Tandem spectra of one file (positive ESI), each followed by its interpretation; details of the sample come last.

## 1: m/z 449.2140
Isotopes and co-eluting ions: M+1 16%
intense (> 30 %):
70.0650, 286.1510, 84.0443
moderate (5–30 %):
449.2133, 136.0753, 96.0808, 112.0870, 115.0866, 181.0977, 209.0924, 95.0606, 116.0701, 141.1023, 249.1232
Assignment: Ion formula probably C20H29N6O6+. Estimated probability 0.82. RT 572 s. Energy setting: 50.
Annotated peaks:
- 449.2133 C20H29N6O6+ (precursor)
- 286.1510 C11H20N5O4+
- 249.1232 C13H17N2O3+
- 209.0924 C10H13N2O3+
- 181.0977 C9H13N2O2+
- 141.1023 C7H13N2O+
- 136.0753 C8H10NO+
- 116.0701 C5H10NO2+
- 115.0866 C5H11N2O+
- 112.0870 C5H10N3+
- 96.0808 C6H10N+
- 95.0606 C5H7N2+
- 84.0443 C4H6NO+
- 70.0650 C4H8N+

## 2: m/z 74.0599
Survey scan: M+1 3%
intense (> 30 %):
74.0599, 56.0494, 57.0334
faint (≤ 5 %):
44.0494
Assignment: C3H8NO+; most likely C3H7NO as [M+H]+. No structure assigned. Estimated probability 0.91. RT 572 s. Energy setting: 50.
Chance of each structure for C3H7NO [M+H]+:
- 0.16 Aminoacetone, CC(=O)CN
- 0.04 Propanamide, CCC(N)=O
- 0.80 other
Annotated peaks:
- 74.0599 C3H8NO+ (precursor)
- 57.0334 C3H5O+
- 56.0494 C3H6N+
- 44.0494 C2H6N+

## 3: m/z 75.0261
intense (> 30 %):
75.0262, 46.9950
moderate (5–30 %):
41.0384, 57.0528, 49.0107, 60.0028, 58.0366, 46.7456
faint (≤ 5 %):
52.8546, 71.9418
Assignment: C3H7S+; most likely C3H6S as [M+H]+. No structure assigned. Estimated probability 0.83. RT 568 s. Energy setting: 50.
Annotated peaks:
- 75.0262 C3H7S+ (precursor)
- 49.0107 CH5S+
- 46.9950 CH3S+
- 41.0384 C3H5+

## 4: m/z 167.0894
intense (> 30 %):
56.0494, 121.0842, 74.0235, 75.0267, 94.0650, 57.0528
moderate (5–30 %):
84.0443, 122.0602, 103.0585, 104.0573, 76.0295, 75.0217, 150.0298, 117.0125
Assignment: Likely Phenylalanine, NC(Cc1ccccc1)C(=O)O (C9H11NO2, [M+H]+). The selected precursor is its M+1 isotope peak. Estimated probability 0.79. The spectrum may be mixed. RT 573 s. Energy setting: 50.

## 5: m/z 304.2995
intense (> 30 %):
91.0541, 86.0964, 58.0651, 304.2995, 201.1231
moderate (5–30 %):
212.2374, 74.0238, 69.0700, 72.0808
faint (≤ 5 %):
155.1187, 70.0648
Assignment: Tentatively benzyl-decyl-diethylazanium, CCCCCCCCCC[N+](CC)(CC)Cc1ccccc1 or a related isomer (C21H38N, [M]+). Estimated probability 0.63. The spectrum may be mixed. RT 571 s. Energy setting: 50.
Chance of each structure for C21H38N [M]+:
- 0.63 benzyl-decyl-diethylazanium, CCCCCCCCCC[N+](CC)(CC)Cc1ccccc1
- 0.22 Benzododecinium, CCCCCCCCCCCC[N+](C)(C)Cc1ccccc1
- 0.15 other
Annotated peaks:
- 304.2995 C21H38N+ (precursor)
- 212.2374 C14H30N+
- 91.0541 C7H7+
- 86.0964 C5H12N+
- 72.0808 C4H10N+
- 70.0648 C4H8N+
- 69.0700 C5H9+
- 58.0651 C3H8N+

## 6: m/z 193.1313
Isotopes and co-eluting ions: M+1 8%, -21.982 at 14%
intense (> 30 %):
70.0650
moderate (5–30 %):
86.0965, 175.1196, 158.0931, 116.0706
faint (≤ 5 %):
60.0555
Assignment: Ion formula probably C9H18N2NaO+. This ion alone may not settle the call. Estimated probability 0.73. RT 570 s. Energy setting: 50.
Annotated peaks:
- 175.1196 C9H16N2Na+
- 86.0965 C5H12N+
- 70.0650 C4H8N+

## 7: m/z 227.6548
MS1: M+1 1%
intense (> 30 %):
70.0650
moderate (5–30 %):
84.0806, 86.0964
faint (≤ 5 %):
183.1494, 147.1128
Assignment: Likely multiply charged ion. This ion alone may not settle the call. Estimated probability 0.90. RT 572 s. Energy setting: 50.

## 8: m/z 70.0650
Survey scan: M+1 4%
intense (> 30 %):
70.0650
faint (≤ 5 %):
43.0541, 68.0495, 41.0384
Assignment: Composition C4H8N+; not identified further. Possibly formed in the source. Estimated probability 0.99. RT 572 s. Energy setting: 50.
Annotated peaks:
- 70.0650 C4H8N+ (precursor)
- 43.0541 C3H7+
- 41.0384 C3H5+

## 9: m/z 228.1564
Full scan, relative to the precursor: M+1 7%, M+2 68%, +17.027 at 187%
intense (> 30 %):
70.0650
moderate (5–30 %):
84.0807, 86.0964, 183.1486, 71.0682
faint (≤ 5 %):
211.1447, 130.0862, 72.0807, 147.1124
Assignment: Low-mass fragments fit 86.0964 C5H12N+. RT 572 s. Energy setting: 50.

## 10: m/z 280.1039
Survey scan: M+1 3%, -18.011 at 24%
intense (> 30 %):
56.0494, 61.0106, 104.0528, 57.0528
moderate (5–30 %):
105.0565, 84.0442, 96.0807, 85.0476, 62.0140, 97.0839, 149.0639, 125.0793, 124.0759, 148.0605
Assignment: C10H19N2O5S+; most likely C10H18N2O5S as [M+H]+. No structure assigned. Class: Carboxylic acids and derivatives. The selected precursor is its M+1 isotope peak. Estimated probability 0.93. RT 573 s. Energy setting: 50.

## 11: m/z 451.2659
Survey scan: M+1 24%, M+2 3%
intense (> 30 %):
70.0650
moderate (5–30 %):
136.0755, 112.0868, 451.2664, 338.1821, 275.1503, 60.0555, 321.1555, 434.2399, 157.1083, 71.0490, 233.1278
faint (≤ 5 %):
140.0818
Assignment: Tentatively Arg-Tyr-Ile, CCC(C)C(NC(=O)C(Cc1ccc(O)cc1)NC(=O)C(N)CCCN=C(N)N)C(=O)O or a related isomer (C21H34N6O5, [M+H]+). Estimated probability 0.52. RT 568 s. Energy setting: 50.
Annotated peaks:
- 451.2664 C21H35N6O5+ (precursor)
- 434.2399 C21H32N5O5+
- 338.1821 C15H24N5O4+
- 321.1555 C15H21N4O4+
- 275.1503 C14H19N4O2+
- 233.1278 C13H17N2O2+
- 157.1083 C6H13N4O+
- 140.0818 C6H10N3O+
- 136.0755 C8H10NO+
- 112.0868 C5H10N3+
- 71.0490 C4H7O+
- 70.0650 C4H8N+

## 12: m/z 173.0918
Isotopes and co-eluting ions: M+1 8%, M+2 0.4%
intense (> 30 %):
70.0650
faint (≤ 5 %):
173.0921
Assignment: C7H13N2O3+; most likely C7H12N2O3 as [M+H]+. No structure assigned. Estimated probability 0.98. RT 573 s. Energy setting: 50.
Chance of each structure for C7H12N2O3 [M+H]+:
- 0.24 H-pro-gly-oh, O=C(O)CNC(=O)C1CCCN1
- 0.16 Glycyl-L-proline, NCC(=O)N1CCCC1C(=O)O
- 0.60 other
Annotated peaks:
- 173.0921 C7H13N2O3+ (precursor)
- 70.0650 C4H8N+

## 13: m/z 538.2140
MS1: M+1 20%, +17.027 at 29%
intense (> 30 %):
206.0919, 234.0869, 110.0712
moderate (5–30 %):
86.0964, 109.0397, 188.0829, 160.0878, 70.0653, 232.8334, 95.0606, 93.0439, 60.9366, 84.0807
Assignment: Formula candidates: C23H32N5O10+, score 0.20. Low-mass fragments fit 110.0712 C5H8N3+, 109.0397 C5H5N2O+, 95.0606 C5H7N2+, 86.0964 C5H12N+, 84.0807 C5H10N+, 70.0653 C4H8N+. RT 570 s. Energy setting: 50.

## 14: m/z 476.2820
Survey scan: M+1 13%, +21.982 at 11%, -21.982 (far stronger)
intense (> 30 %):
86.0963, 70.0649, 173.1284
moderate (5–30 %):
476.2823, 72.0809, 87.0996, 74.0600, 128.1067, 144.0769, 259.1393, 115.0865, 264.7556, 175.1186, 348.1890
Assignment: C19H38N7O7+; most likely C19H37N7O7 as [M+H]+. No structure assigned. Estimated probability 0.88. RT 571 s. Energy setting: 50.
Annotated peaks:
- 476.2823 C19H38N7O7+ (precursor)
- 259.1393 C10H19N4O4+
- 175.1186 C6H15N4O2+
- 173.1284 C8H17N2O2+
- 144.0769 C5H10N3O2+
- 128.1067 C7H14NO+
- 115.0865 C5H11N2O+
- 86.0963 C5H12N+
- 74.0600 C3H8NO+
- 72.0809 C4H10N+
- 70.0649 C4H8N+

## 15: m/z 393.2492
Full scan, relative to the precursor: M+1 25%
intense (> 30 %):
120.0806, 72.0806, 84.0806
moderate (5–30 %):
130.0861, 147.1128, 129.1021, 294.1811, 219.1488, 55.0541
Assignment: Tentatively valylphenylalanyllysine, CC(C)C(N)C(=O)NC(Cc1ccccc1)C(=O)NC(CCCCN)C(=O)O or a related isomer (C20H32N4O4, [M+H]+). Estimated probability 0.69. RT 569 s. Energy setting: 50.
Chance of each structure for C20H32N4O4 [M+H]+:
- 0.69 valylphenylalanyllysine, CC(C)C(N)C(=O)NC(Cc1ccccc1)C(=O)NC(CCCCN)C(=O)O
- 0.31 other
Annotated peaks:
- 294.1811 C15H24N3O3+
- 219.1488 C13H19N2O+
- 147.1128 C6H15N2O2+
- 130.0861 C6H12NO2+
- 129.1021 C6H13N2O+
- 120.0806 C8H10N+
- 84.0806 C5H10N+
- 72.0806 C4H10N+
- 55.0541 C4H7+

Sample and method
Sample origin: Escherichia coli
Instrument: Thermo Orbitrap Exploris 240
This injection: strain: clinical isolate; time: 0 h; dose: 4x MIC; material: culture supernatant
Dataset: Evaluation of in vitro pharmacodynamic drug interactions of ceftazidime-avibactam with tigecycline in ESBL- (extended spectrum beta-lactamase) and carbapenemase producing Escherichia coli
